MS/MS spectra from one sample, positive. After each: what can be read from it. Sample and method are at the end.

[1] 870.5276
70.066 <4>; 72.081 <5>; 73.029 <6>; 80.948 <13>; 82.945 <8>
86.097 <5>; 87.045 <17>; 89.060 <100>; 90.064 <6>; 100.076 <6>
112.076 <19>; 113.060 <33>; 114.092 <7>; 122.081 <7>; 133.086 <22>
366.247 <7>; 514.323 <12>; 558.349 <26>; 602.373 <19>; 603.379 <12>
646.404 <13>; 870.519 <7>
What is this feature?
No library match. No confident formula. Low-mass fragments fit 122.081 C4H12NO3+, 89.060 C4H9O2+, 87.045 C4H7O2+. Commonly read as 89.060 (polyethylene glycol unit), though other structures fit. Retention 4.6 min.

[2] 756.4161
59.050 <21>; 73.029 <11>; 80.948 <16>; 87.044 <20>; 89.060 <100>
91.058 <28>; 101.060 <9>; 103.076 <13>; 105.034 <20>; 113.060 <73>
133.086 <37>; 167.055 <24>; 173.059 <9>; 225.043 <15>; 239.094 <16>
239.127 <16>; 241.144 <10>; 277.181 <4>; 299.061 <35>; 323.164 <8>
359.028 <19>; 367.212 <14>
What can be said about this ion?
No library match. No confident formula. Low-mass fragments fit 89.060 C4H9O2+, 87.044 C4H7O2+, 59.050 C3H7O+. Commonly read as 89.060 (polyethylene glycol unit), though other structures fit. Retention 4.6 min.

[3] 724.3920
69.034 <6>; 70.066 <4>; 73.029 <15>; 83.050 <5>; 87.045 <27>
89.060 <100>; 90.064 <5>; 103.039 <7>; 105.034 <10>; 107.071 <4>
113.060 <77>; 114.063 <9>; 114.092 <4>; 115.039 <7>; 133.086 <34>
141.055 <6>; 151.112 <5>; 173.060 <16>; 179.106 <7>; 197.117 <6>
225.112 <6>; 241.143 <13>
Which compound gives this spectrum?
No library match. Candidate ion formulas, none certain: C37H58NO13+ 0.15; C30H62NO18+ 0.13. Low-mass fragments fit 89.060 C4H9O2+, 87.045 C4H7O2+, 73.029 C3H5O2+. Commonly read as 89.060 (polyethylene glycol unit), though other structures fit. Retention 4.7 min.

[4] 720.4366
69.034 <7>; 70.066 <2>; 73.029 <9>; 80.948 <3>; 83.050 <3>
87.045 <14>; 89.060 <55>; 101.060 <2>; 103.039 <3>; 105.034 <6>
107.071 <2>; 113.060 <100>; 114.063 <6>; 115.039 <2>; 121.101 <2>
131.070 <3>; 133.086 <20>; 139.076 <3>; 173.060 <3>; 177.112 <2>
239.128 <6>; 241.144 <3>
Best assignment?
Tentatively C=C(C)C(=O)OCCOCCOCCOCCOCCOCCOCCOCCOCCOCCOCCOCCOCCOCCO (C32H62O16, [M+NH4]+). Estimated probability 0.50. Retention 4.7 min.
Ranked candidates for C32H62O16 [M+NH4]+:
  C=C(C)C(=O)OCCOCCOCCOCCOCCOCCOCCOCCOCCOCCOCCOCCOCCOCCO 50%
  not listed 50%

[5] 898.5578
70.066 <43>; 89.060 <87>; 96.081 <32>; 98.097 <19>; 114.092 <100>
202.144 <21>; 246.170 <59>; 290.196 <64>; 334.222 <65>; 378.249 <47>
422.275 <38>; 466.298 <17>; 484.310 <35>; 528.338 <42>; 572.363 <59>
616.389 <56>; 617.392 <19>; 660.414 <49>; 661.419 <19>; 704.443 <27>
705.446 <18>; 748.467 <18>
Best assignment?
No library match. No confident formula. Low-mass fragments fit 98.097 C6H12N+, 89.060 C4H9O2+, 70.066 C4H8N+. Commonly read as 89.060 (polyethylene glycol unit), 70.066 (proline immonium), though other structures fit. Retention 4.7 min.

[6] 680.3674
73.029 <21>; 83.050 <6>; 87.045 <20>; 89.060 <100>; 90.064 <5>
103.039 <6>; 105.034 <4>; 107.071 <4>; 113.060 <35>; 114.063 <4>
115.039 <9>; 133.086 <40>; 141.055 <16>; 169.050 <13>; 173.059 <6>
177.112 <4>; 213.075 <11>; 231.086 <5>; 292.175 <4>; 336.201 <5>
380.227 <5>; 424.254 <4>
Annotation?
Tentative composition C31H50N7O10+. This spectrum alone may not be enough to confirm it. Estimated probability 0.73. Retention 4.7 min.

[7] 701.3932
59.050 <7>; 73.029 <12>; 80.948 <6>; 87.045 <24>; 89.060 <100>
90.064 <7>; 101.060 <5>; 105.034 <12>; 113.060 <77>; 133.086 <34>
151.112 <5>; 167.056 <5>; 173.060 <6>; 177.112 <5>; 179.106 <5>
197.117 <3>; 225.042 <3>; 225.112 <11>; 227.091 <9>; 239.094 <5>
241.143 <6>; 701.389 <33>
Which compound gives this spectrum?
Likely HO-PEG15-OH, OCCOCCOCCOCCOCCOCCOCCOCCOCCOCCOCCOCCOCCOCCOCCO (C30H62O16, [M+Na]+). This ion alone may not settle the call. Estimated probability 0.80. Retention 4.7 min.

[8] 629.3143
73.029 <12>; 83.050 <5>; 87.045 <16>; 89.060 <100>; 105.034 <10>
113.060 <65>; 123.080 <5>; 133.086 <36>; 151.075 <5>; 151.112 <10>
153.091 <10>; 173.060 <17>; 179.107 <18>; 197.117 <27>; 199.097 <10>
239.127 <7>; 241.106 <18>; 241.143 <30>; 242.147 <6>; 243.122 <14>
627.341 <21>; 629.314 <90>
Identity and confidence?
Likely HO-PEG13-OH, OCCOCCOCCOCCOCCOCCOCCOCCOCCOCCOCCOCCOCCO (C26H54O14, [M+K]+). This ion alone may not settle the call. Estimated probability 0.88. Retention 4.7 min.

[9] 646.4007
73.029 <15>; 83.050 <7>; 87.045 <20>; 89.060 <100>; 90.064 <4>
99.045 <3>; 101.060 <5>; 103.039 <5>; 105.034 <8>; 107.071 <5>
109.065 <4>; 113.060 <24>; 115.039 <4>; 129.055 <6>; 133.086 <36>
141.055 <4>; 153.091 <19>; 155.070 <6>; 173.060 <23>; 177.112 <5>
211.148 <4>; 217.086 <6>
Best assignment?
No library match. No confident formula. Low-mass fragments fit 89.060 C4H9O2+, 87.045 C4H7O2+, 73.029 C3H5O2+. Commonly read as 89.060 (polyethylene glycol unit), though other structures fit. Retention 4.7 min.

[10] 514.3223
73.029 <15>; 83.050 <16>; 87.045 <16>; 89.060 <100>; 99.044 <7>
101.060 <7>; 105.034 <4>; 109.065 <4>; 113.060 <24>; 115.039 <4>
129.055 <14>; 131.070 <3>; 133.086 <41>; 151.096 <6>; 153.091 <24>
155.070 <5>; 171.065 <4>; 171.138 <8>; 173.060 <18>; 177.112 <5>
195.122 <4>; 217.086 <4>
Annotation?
Tentative composition C23H48NO11+. This spectrum alone may not be enough to confirm it. Estimated probability 0.61. Retention 4.7 min.

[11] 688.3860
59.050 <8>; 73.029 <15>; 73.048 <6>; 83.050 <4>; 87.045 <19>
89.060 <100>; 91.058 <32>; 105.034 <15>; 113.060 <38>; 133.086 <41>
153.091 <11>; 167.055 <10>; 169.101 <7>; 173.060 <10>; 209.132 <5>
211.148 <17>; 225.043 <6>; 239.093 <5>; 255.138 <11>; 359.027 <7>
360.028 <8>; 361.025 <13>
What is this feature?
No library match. Candidate ion formulas, none certain: C34H58NO13+ 0.10. Low-mass fragments fit 89.060 C4H9O2+, 87.045 C4H7O2+, 73.029 C3H5O2+. Commonly read as 89.060 (polyethylene glycol unit), though other structures fit. Retention 4.7 min.

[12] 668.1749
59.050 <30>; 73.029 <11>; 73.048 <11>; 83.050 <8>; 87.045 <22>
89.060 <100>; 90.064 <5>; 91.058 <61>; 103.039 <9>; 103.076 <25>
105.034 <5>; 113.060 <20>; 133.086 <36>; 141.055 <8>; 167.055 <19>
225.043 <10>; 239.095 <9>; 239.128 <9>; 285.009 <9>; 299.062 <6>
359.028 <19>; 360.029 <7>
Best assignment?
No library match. No confident formula. Low-mass fragments fit 89.060 C4H9O2+, 87.045 C4H7O2+, 59.050 C3H7O+. Commonly read as 89.060 (polyethylene glycol unit), though other structures fit. Retention 4.7 min.

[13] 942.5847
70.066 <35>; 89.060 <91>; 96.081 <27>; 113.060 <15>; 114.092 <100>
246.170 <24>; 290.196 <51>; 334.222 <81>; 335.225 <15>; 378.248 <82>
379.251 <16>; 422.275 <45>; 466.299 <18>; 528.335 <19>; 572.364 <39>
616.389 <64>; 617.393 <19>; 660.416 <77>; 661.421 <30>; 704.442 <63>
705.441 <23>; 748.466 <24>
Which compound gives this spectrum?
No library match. No confident formula. Low-mass fragments fit 89.060 C4H9O2+, 70.066 C4H8N+. Commonly read as 89.060 (polyethylene glycol unit), 70.066 (proline immonium), though other structures fit. Retention 4.7 min.

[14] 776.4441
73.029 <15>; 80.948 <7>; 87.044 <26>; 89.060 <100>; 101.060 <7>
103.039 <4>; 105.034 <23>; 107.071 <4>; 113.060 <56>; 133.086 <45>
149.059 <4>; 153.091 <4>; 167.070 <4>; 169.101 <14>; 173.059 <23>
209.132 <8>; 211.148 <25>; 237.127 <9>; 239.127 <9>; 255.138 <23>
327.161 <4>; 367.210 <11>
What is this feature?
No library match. No confident formula. Low-mass fragments fit 89.060 C4H9O2+, 87.044 C4H7O2+, 73.029 C3H5O2+. Commonly read as 89.060 (polyethylene glycol unit), though other structures fit. Retention 4.8 min.

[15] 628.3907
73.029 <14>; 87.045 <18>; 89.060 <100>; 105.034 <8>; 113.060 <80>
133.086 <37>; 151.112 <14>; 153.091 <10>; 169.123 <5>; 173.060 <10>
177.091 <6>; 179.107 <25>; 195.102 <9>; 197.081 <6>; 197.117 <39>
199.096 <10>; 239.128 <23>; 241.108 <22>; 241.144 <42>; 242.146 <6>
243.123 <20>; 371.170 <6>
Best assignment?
Tentative composition C29H58NO13+. Estimated probability 0.59. Retention 4.8 min.

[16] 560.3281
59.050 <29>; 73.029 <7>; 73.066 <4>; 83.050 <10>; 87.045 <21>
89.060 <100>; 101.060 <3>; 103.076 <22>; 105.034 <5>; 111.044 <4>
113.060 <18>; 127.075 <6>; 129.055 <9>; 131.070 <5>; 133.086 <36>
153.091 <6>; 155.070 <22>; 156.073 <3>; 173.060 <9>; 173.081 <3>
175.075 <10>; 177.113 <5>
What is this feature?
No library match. No confident formula. Low-mass fragments fit 89.060 C4H9O2+, 87.045 C4H7O2+, 59.050 C3H7O+. Commonly read as 89.060 (polyethylene glycol unit), though other structures fit. Retention 4.8 min.

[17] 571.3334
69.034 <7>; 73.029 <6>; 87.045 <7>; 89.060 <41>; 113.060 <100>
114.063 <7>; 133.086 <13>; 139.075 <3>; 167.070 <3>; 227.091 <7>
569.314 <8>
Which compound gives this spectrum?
Tentative composition C26H51O13+. Estimated probability 0.61. Retention 4.8 min.
Ranked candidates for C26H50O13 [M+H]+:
  C=C(C)C(=O)OCCOCCOCCOCCOCCOCCOCCOCCOCCOCCOCCO 40%
  not listed 60%

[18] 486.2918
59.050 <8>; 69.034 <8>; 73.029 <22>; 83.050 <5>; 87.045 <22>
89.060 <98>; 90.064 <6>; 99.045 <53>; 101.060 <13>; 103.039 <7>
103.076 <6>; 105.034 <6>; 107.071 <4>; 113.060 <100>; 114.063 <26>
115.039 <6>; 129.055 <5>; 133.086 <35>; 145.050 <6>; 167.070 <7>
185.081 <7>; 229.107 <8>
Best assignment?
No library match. Candidate ion formulas, none certain: C21H44NO11+ 0.13; C25H44NO6S+ 0.08. Low-mass fragments fit 89.060 C4H9O2+, 87.045 C4H7O2+, 73.029 C3H5O2+. Commonly read as 89.060 (polyethylene glycol unit), though other structures fit. Retention 4.8 min.

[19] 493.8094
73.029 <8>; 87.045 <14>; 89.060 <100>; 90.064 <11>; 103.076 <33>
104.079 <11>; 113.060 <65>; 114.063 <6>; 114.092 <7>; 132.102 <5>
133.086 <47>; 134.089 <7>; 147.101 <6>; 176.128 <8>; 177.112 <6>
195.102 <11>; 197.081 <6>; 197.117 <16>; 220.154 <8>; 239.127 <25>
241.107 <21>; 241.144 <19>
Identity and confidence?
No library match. No confident formula. Low-mass fragments fit 89.060 C4H9O2+, 87.045 C4H7O2+, 73.029 C3H5O2+. Commonly read as 89.060 (polyethylene glycol unit), though other structures fit. Retention 4.8 min.

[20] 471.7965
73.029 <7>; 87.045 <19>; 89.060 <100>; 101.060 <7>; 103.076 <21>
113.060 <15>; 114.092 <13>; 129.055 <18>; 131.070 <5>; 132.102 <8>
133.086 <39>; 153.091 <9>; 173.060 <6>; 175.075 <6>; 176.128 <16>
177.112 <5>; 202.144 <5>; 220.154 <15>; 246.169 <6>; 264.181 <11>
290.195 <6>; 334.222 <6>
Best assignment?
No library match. No confident formula. Low-mass fragments fit 89.060 C4H9O2+, 87.045 C4H7O2+, 73.029 C3H5O2+. Commonly read as 89.060 (polyethylene glycol unit), though other structures fit. Retention 4.8 min.

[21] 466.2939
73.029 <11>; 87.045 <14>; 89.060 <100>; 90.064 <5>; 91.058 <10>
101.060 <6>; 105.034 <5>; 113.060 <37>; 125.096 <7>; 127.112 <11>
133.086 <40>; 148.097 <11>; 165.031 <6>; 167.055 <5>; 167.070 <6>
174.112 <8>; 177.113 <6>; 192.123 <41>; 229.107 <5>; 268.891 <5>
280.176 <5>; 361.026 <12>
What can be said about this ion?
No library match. Candidate ion formulas, none certain: C22H45NO7P+ 0.22. Low-mass fragments fit 89.060 C4H9O2+, 87.045 C4H7O2+, 73.029 C3H5O2+. Commonly read as 89.060 (polyethylene glycol unit), though other structures fit. Retention 4.8 min.

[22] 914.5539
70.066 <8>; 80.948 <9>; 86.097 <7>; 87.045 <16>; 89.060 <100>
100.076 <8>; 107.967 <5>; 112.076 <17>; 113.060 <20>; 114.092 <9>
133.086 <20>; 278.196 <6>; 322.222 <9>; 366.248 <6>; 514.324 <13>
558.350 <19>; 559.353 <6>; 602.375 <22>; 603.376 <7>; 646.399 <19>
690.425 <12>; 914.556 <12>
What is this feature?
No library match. No confident formula. Low-mass fragments fit 89.060 C4H9O2+, 87.045 C4H7O2+, 70.066 C4H8N+. Commonly read as 89.060 (polyethylene glycol unit), though other structures fit. Retention 4.8 min.

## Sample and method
Organism or sample type: Theonella swinhoei
Acquired on: Q Exactive
Study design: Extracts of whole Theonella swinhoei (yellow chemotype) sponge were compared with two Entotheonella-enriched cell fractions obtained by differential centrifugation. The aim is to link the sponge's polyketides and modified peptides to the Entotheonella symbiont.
Strain: yellow chemotype
Data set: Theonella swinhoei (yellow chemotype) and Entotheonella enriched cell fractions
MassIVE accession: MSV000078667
